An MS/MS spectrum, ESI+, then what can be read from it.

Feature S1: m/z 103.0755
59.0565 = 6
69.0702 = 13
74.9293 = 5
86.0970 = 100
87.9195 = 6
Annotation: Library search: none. No formula scored well. Observed at 585 s. Energy setting: 35.

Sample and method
Organism: Vibrio cholerae
MS platform: Thermo Fusion Orbitrap
Strain: N16961 background
Method: hilic pos
Material: bacterial cells
Run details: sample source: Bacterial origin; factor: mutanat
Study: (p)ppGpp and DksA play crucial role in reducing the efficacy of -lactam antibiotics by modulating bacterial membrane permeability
